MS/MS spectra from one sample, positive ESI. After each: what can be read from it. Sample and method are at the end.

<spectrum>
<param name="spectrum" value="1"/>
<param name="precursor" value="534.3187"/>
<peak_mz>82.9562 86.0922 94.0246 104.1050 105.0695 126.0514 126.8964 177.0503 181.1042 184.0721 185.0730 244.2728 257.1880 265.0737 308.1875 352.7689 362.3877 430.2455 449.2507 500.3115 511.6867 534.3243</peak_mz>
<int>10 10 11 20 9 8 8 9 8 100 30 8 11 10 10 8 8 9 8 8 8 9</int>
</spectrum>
The ion is C26H49NO8P+. A better scan would help confirm this. tR 5.7 min.

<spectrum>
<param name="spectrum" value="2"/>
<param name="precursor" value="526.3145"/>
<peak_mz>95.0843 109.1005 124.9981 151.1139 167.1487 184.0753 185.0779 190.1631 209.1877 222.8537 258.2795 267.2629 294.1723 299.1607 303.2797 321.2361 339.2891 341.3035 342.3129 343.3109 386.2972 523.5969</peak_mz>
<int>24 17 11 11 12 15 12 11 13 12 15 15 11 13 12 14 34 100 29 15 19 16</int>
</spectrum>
Tentative composition C24H49NO9P+. A better scan would help confirm this. tR 7.2 min.

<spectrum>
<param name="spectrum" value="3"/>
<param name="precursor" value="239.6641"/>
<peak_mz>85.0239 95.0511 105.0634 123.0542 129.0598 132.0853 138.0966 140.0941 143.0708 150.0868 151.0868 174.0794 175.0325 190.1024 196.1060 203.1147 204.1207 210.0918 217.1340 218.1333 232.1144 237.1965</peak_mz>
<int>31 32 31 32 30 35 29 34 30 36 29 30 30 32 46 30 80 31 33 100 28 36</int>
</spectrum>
Unknown. tR 7.6 min.

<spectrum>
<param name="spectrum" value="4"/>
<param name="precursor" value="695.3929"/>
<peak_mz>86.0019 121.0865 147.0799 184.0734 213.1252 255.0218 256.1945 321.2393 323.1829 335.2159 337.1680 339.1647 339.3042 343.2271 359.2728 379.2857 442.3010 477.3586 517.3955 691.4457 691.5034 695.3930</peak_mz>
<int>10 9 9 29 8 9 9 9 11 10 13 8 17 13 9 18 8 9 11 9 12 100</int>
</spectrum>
Fragments with one fitting formula: 121.0865 C5H13O3+. tR 8.7 min.

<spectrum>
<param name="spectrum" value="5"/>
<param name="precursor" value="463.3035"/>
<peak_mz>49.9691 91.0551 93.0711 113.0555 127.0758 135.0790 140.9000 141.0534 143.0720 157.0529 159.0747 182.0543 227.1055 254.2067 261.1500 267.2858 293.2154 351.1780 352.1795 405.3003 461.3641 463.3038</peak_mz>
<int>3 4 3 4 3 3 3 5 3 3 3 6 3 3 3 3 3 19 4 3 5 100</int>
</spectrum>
Tentative composition C25H44NaO6+. tR 9.7 min.

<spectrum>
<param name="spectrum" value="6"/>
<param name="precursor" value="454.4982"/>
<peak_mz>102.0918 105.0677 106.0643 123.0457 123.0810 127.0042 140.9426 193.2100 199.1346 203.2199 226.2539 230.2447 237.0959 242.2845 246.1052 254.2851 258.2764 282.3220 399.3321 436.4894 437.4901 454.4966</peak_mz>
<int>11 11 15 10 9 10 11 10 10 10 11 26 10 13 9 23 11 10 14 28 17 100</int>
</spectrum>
Tentative composition C30H64NO+. tR 11.8 min.

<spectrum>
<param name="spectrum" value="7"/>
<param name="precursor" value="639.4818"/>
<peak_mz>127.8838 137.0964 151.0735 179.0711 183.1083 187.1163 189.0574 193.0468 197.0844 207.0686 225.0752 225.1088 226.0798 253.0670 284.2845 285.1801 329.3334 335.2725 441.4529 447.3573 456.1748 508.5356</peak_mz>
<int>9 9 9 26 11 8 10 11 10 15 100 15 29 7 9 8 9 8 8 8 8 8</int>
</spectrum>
Fragments with one fitting formula: 137.0964 C9H13O+. tR 12.0 min.

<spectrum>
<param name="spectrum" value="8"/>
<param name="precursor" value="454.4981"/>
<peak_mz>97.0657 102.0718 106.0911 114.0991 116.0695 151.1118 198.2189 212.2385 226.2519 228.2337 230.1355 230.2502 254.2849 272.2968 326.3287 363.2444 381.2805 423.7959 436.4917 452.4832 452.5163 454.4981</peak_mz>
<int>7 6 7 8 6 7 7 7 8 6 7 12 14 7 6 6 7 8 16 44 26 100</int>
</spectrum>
Tentative composition C30H64NO+. tR 12.9 min.

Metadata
Study organism: Homo sapiens
MS platform: maXis
Material: fermented food
Food sample: FF12
Data set: CF Sputum vs. Food
